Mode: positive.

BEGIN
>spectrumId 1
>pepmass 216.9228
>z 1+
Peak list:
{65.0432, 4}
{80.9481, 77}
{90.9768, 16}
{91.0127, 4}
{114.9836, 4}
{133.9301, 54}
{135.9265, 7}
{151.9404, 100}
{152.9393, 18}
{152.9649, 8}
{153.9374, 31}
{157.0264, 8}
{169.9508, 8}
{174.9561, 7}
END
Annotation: Likely inorganic or metal-containing ion. Confidence 0.80. It comes off at 11.9 min.

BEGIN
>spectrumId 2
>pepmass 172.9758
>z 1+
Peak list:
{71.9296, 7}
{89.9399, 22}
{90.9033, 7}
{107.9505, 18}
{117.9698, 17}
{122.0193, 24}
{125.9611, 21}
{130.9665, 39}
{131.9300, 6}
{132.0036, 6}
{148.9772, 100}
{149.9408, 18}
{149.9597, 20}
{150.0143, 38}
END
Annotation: Likely inorganic or metal-containing ion. Confidence 0.80. It comes off at 12.0 min.

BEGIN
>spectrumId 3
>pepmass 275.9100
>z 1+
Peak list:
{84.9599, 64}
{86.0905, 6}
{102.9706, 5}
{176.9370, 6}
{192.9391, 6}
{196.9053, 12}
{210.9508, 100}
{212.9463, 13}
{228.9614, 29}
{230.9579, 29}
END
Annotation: Likely inorganic or metal-containing ion. Confidence 0.80. It comes off at 12.0 min.

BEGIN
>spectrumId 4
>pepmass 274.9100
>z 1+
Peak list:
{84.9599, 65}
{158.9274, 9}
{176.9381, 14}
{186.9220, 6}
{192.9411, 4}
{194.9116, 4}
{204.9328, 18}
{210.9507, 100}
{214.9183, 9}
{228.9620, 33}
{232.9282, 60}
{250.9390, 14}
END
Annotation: Likely inorganic or metal-containing ion. Confidence 0.80. It comes off at 12.0 min.

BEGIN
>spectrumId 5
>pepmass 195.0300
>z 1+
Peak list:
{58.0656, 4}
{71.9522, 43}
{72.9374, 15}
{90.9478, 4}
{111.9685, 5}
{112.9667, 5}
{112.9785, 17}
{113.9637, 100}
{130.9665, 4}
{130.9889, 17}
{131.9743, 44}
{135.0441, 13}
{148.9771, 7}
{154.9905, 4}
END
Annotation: Likely inorganic or metal-containing ion. Confidence 0.80. It comes off at 12.1 min.

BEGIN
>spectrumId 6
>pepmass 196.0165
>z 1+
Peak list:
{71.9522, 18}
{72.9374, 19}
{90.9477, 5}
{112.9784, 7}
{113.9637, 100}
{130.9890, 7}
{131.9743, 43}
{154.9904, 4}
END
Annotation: Likely inorganic or metal-containing ion. Confidence 0.80. It comes off at 12.1 min.

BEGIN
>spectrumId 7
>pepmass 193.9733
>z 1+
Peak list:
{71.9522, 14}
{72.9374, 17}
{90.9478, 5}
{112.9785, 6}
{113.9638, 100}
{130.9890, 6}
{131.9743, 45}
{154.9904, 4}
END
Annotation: Likely inorganic or metal-containing ion. Confidence 0.80. It comes off at 12.1 min.

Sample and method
Organism: Rattus norvegicus
Mass spectrometer: Q Exactive
Preparation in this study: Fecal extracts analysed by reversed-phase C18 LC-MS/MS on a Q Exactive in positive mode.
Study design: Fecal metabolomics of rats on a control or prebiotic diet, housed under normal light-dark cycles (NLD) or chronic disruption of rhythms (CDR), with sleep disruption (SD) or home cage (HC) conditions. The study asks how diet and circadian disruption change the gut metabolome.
Material: feces
Setting: chronic disruption of rhythms
Treatment: prebiotic diet
Title: ONR Primary - Rat - fecal
MassIVE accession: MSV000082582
